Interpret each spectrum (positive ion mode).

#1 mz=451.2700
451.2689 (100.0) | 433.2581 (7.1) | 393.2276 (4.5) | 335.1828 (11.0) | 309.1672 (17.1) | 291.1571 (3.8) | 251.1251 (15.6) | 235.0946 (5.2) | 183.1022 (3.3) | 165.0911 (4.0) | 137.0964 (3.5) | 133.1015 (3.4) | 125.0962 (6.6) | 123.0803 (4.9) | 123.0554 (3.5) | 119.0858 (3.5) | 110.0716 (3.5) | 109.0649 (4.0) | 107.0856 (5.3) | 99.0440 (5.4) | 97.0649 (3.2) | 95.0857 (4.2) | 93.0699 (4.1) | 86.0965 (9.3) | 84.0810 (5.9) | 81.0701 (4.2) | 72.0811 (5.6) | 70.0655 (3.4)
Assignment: Fragments with one fitting formula: 137.0964 C9H13O+, 133.1015 C10H13+, 119.0858 C9H11+, 107.0856 C8H11+, 95.0857 C7H11+, 93.0699 C7H9+, 86.0965 C5H12N+, 84.0810 C5H10N+, 81.0701 C6H9+, 72.0811 C4H10N+, 70.0655 C4H8N+. RT = 3.7 min

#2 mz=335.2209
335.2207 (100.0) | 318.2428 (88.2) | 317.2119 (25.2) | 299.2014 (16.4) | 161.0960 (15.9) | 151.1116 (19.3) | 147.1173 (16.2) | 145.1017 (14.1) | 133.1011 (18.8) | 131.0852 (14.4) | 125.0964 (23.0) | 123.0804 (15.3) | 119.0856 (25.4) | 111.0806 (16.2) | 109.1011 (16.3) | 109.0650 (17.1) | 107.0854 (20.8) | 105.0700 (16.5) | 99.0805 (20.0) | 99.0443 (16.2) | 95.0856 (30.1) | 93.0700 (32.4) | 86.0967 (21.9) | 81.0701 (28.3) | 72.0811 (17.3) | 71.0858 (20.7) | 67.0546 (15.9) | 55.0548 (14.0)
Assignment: Mass differences fit H2O to 317.2119, 2 H2O to 299.2014. Fragments with one fitting formula: 147.1173 C11H15+, 145.1017 C11H13+, 133.1011 C10H13+, 131.0852 C10H11+, 125.0964 C8H13O+, 119.0856 C9H11+, 109.1011 C8H13+, 109.0650 C7H9O+, 107.0854 C8H11+, 105.0700 C8H9+, 99.0443 C5H7O2+, 95.0856 C7H11+, 93.0700 C7H9+, 86.0967 C5H12N+, 81.0701 C6H9+, 72.0811 C4H10N+, 71.0858 C5H11+, 67.0546 C5H7+, 55.0548 C4H7+. RT = 3.8 min

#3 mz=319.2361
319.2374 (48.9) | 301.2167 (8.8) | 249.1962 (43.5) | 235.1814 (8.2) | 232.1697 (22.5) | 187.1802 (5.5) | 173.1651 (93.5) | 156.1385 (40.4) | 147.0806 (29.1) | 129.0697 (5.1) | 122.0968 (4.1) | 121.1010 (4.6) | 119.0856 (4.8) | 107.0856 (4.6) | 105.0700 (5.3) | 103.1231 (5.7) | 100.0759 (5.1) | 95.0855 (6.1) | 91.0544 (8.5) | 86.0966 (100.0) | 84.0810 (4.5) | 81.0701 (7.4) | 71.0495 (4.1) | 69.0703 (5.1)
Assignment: Fragments with one fitting formula: 129.0697 C10H9+, 105.0700 C8H9+, 103.1231 C5H15N2+, 100.0759 C5H10NO+, 95.0855 C7H11+, 91.0544 C7H7+, 86.0966 C5H12N+, 81.0701 C6H9+, 69.0703 C5H9+. Tentative formulas, best first: C19H31N2O2+, score 0.17. RT = 3.8 min

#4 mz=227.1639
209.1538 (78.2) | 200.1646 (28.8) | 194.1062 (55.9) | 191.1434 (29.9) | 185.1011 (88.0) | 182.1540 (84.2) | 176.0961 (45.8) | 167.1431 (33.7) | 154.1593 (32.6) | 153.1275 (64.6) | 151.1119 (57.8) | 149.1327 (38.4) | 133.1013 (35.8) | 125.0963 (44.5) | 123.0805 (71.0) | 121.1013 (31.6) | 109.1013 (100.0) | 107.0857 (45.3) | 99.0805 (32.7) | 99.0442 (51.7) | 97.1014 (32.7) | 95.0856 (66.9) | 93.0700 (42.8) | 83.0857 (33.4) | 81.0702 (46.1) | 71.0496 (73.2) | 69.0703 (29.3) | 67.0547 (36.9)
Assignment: Mass differences fit H2O to 209.1538, 2 H2O to 191.1434, C2H4O2 to 167.1431. Fragments with one fitting formula: 154.1593 C10H20N+, 149.1327 C11H17+, 109.1013 C8H13+, 107.0857 C8H11+, 97.1014 C7H13+, 95.0856 C7H11+, 93.0700 C7H9+, 83.0857 C6H11+, 81.0702 C6H9+, 71.0496 C4H7O+, 69.0703 C5H9+, 67.0547 C5H7+. RT = 3.8 min

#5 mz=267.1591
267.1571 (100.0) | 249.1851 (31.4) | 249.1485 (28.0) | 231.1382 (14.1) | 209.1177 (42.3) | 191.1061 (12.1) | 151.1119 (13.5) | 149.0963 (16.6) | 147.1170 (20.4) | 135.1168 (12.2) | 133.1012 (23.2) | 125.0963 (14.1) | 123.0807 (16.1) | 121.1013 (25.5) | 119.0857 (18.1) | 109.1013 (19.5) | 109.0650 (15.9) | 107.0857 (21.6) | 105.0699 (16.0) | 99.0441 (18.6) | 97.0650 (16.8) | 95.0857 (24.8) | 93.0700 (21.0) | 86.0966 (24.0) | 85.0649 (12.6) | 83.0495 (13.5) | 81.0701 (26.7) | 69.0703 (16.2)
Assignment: Mass differences fit H2O to 249.1485, 2 H2O to 231.1382, C5H8O4 to 135.1168. Fragments with one fitting formula: 147.1170 C11H15+, 135.1168 C10H15+, 133.1012 C10H13+, 119.0857 C9H11+, 109.1013 C8H13+, 107.0857 C8H11+, 105.0699 C8H9+, 95.0857 C7H11+, 93.0700 C7H9+, 86.0966 C5H12N+, 83.0495 C5H7O+, 81.0701 C6H9+, 69.0703 C5H9+. RT = 3.8 min

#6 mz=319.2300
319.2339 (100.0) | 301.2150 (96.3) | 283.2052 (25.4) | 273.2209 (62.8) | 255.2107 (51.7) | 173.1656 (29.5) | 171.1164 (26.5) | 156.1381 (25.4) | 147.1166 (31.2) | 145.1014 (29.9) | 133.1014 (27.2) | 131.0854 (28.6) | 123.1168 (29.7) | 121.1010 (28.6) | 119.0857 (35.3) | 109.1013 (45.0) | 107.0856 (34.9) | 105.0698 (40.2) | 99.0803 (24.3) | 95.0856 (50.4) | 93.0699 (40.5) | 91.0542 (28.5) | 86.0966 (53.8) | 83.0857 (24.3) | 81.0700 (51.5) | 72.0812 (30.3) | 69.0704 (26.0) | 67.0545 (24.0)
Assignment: Fragments with one fitting formula: 119.0857 C9H11+, 109.1013 C8H13+, 107.0856 C8H11+, 105.0698 C8H9+, 95.0856 C7H11+, 93.0699 C7H9+, 91.0542 C7H7+, 86.0966 C5H12N+, 83.0857 C6H11+, 81.0700 C6H9+, 72.0812 C4H10N+, 69.0704 C5H9+, 67.0545 C5H7+. RT = 3.9 min

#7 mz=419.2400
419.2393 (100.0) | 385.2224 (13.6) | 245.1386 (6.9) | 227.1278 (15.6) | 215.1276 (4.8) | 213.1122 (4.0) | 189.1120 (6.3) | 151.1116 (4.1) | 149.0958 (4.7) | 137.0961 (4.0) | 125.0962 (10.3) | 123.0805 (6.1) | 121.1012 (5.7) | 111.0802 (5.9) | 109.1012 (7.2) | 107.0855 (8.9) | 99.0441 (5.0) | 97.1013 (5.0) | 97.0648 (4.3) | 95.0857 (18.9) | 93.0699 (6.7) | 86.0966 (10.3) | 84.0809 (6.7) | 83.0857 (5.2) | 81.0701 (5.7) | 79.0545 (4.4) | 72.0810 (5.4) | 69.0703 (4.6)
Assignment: Fragments with one fitting formula: 109.1012 C8H13+, 107.0855 C8H11+, 97.1013 C7H13+, 95.0857 C7H11+, 93.0699 C7H9+, 86.0966 C5H12N+, 84.0809 C5H10N+, 83.0857 C6H11+, 81.0701 C6H9+, 79.0545 C6H7+, 72.0810 C4H10N+, 69.0703 C5H9+. RT = 3.9 min

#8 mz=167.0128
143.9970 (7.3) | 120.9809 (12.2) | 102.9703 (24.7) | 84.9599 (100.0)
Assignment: Likely inorganic or metal-containing ion. RT = 3.9 min

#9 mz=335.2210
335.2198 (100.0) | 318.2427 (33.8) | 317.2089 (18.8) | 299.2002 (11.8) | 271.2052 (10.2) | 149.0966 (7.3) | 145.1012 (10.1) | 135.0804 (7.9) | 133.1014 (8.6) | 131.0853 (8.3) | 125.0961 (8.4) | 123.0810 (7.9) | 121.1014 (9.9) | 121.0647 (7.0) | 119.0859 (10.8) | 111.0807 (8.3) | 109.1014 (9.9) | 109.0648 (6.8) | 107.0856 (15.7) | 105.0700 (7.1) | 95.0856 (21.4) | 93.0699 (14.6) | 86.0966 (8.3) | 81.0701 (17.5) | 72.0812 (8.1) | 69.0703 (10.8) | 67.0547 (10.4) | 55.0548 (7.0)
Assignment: Mass differences fit 2 H2O to 299.2002, CH2O2 + H2O to 271.2052. Fragments with one fitting formula: 149.0966 C10H13O+, 145.1012 C11H13+, 133.1014 C10H13+, 131.0853 C10H11+, 123.0810 C8H11O+, 119.0859 C9H11+, 111.0807 C7H11O+, 109.1014 C8H13+, 107.0856 C8H11+, 105.0700 C8H9+, 95.0856 C7H11+, 93.0699 C7H9+, 86.0966 C5H12N+, 81.0701 C6H9+, 72.0812 C4H10N+, 69.0703 C5H9+, 67.0547 C5H7+, 55.0548 C4H7+. RT = 3.9 min

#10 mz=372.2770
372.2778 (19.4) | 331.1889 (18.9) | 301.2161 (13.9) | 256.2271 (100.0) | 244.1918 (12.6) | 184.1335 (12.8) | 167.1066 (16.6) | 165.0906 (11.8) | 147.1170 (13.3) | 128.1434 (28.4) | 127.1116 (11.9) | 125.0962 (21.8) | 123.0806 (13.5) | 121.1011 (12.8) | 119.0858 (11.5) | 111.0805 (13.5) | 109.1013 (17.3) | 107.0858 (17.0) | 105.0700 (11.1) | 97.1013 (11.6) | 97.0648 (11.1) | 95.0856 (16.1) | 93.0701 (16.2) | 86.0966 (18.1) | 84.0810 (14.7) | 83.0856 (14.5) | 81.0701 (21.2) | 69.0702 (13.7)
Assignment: Fragments with one fitting formula: 147.1170 C11H15+, 128.1434 C8H18N+, 119.0858 C9H11+, 109.1013 C8H13+, 107.0858 C8H11+, 105.0700 C8H9+, 97.1013 C7H13+, 95.0856 C7H11+, 93.0701 C7H9+, 86.0966 C5H12N+, 84.0810 C5H10N+, 83.0856 C6H11+, 81.0701 C6H9+, 69.0702 C5H9+. RT = 4.0 min

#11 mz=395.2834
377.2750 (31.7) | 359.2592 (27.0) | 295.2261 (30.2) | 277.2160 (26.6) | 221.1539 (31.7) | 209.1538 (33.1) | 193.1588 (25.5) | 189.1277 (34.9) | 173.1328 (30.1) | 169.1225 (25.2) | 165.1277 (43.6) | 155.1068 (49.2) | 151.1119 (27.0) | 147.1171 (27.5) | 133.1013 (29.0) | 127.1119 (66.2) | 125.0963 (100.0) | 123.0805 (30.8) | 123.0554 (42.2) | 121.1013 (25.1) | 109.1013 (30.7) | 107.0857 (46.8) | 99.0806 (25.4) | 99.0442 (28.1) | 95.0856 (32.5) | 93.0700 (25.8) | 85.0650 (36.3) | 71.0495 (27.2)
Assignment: Mass differences fit H2O to 377.2750. Fragments with one fitting formula: 173.1328 C13H17+, 147.1171 C11H15+, 133.1013 C10H13+, 109.1013 C8H13+, 107.0857 C8H11+, 95.0856 C7H11+, 93.0700 C7H9+, 85.0650 C5H9O+, 71.0495 C4H7O+. RT = 4.1 min

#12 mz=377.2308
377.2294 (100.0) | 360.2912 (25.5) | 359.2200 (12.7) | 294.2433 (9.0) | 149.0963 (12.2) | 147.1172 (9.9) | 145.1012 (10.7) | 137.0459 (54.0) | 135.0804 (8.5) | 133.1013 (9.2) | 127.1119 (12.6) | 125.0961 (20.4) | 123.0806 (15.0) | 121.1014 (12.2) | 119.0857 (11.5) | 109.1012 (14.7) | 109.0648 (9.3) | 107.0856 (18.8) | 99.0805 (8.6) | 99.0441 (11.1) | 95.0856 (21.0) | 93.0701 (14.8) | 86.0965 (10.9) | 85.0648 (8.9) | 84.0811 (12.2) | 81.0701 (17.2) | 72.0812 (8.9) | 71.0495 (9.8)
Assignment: Mass differences fit H2O to 359.2200. Fragments with one fitting formula: 147.1172 C11H15+, 145.1012 C11H13+, 133.1013 C10H13+, 119.0857 C9H11+, 109.1012 C8H13+, 107.0856 C8H11+, 95.0856 C7H11+, 93.0701 C7H9+, 86.0965 C5H12N+, 84.0811 C5H10N+, 81.0701 C6H9+, 72.0812 C4H10N+, 71.0495 C4H7O+. RT = 4.1 min

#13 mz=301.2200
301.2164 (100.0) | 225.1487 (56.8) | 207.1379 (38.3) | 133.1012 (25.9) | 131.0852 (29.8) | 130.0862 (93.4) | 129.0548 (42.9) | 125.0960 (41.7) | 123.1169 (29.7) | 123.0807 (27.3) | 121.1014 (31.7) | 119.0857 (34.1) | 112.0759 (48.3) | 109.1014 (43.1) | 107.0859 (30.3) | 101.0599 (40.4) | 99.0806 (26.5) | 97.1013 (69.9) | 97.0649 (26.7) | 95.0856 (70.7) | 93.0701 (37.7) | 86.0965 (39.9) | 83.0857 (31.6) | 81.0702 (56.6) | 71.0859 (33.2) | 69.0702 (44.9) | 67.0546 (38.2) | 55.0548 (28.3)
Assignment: Fragments with one fitting formula: 123.1169 C9H15+, 109.1014 C8H13+, 97.1013 C7H13+, 95.0856 C7H11+, 93.0701 C7H9+, 86.0965 C5H12N+, 83.0857 C6H11+, 81.0702 C6H9+, 71.0859 C5H11+, 69.0702 C5H9+, 67.0546 C5H7+, 55.0548 C4H7+. RT = 4.1 min

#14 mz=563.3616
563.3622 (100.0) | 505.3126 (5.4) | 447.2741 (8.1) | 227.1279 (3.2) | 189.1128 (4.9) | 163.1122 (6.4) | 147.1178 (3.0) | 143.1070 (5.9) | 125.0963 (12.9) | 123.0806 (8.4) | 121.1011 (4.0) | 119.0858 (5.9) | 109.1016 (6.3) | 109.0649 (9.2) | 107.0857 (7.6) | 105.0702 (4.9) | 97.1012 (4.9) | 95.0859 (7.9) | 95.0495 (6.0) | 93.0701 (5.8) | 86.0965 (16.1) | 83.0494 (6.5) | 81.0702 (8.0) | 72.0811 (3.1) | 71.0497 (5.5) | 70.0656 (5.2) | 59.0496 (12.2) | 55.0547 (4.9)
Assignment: Fragments with one fitting formula: 163.1122 C11H15O+, 147.1178 C11H15+, 143.1070 C8H15O2+, 119.0858 C9H11+, 109.1016 C8H13+, 107.0857 C8H11+, 105.0702 C8H9+, 97.1012 C7H13+, 95.0859 C7H11+, 95.0495 C6H7O+, 93.0701 C7H9+, 86.0965 C5H12N+, 83.0494 C5H7O+, 81.0702 C6H9+, 72.0811 C4H10N+, 71.0497 C4H7O+, 70.0656 C4H8N+, 59.0496 C3H7O+, 55.0547 C4H7+. RT = 4.1 min

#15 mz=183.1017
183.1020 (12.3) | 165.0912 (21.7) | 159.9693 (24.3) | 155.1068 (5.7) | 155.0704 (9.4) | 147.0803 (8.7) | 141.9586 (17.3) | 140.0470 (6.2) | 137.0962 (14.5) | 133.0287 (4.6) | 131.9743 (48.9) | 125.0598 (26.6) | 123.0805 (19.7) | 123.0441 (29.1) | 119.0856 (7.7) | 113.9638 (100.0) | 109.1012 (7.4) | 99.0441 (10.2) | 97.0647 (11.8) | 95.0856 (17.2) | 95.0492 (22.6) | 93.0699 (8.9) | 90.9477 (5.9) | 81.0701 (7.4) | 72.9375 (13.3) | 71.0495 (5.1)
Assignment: Likely formula C10H14O3 ([M+H]+, ion C10H15O3+). Much of the strong signal is not assigned to this ion. RT = 4.1 min

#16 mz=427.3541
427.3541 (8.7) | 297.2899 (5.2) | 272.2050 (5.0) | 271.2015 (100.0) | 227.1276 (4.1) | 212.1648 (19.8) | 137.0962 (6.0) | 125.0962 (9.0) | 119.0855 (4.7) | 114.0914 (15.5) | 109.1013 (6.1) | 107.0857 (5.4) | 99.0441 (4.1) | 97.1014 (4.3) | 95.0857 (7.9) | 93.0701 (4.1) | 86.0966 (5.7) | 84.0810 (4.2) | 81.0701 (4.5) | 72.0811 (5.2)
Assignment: Fragments with one fitting formula: 109.1013 C8H13+, 107.0857 C8H11+, 95.0857 C7H11+, 86.0966 C5H12N+, 72.0811 C4H10N+. Tentative formulas, best first: C24H47N2O4+, score 0.36. RT = 4.1 min

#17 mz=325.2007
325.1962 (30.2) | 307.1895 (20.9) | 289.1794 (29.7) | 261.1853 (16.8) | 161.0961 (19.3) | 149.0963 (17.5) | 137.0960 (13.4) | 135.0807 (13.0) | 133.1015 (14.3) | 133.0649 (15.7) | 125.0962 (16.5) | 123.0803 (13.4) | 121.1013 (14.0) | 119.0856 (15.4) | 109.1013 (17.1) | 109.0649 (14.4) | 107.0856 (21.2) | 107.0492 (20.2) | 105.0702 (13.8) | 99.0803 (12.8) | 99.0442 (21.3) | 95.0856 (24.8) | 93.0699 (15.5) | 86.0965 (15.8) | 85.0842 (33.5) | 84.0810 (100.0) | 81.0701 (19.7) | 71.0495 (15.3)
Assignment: Mass differences fit H2O to 307.1895, 2 H2O to 289.1794, CH2O2 + H2O to 261.1853. Fragments with one fitting formula: 133.1015 C10H13+, 119.0856 C9H11+, 109.1013 C8H13+, 107.0856 C8H11+, 105.0702 C8H9+, 95.0856 C7H11+, 93.0699 C7H9+, 86.0965 C5H12N+, 84.0810 C5H10N+, 81.0701 C6H9+, 71.0495 C4H7O+. RT = 4.2 min

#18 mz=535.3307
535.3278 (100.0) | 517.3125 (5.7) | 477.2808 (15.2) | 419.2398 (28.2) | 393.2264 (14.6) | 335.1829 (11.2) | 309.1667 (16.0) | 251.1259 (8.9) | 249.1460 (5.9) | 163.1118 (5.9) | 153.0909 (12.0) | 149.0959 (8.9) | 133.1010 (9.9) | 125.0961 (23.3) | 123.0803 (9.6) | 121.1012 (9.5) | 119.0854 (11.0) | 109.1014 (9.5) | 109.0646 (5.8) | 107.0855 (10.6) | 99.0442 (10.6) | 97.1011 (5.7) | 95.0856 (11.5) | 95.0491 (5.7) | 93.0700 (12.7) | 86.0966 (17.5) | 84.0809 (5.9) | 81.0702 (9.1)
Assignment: Fragments with one fitting formula: 133.1010 C10H13+, 119.0854 C9H11+, 109.1014 C8H13+, 107.0855 C8H11+, 97.1011 C7H13+, 95.0856 C7H11+, 93.0700 C7H9+, 86.0966 C5H12N+, 84.0809 C5H10N+, 81.0702 C6H9+. RT = 4.2 min

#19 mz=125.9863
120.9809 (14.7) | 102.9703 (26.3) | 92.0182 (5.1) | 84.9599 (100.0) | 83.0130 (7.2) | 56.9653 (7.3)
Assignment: Probably not a sample metabolite as such: calcium adduct ion, CaC3H4NO2+. RT = 4.2 min

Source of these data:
Organism: Homo sapiens
Acquired on: Q Exactive
Clinical group: healthy
Method: C18 positive ESI, Q Exactive
Material: feces
Extract: ethanol-water (9:1)
Project: Amerindians UrbanizationGradient
Keywords: feces, urine, skin, urban
MassIVE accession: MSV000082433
